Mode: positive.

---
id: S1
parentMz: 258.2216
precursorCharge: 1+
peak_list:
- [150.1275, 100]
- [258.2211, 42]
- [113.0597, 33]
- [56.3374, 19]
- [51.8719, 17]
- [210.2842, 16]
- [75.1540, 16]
Best ion formula, uncertain: C18H28N+. This scan alone may not settle the call. It comes off at 2.5 min. Energy setting: 30.

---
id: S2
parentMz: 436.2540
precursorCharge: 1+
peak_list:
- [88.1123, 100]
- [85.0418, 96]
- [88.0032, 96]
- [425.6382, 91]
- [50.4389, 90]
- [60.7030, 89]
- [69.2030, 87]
Best ion formula, uncertain: C20H38NO9+. Another ion of the same compound would help confirm this. Some main peaks are unassigned, so the spectrum may be mixed. It comes off at 2.5 min. Energy setting: 30.

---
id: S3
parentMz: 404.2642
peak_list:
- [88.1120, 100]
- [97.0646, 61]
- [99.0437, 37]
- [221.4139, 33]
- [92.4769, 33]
Best ion formula, uncertain: C20H38NO7+. This scan alone may not settle the call. It comes off at 2.5 min. Energy setting: 30.
Peak formulas, by exact mass: m/z 99.0437 C5H7O2+; m/z 97.0646 C6H9O+; m/z 88.1120 C5H14N+

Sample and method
MS platform: Thermo Orbitrap ID-X Tribrid
Run type: pooled QC
Method: positive mode lipidomics, C18
Sample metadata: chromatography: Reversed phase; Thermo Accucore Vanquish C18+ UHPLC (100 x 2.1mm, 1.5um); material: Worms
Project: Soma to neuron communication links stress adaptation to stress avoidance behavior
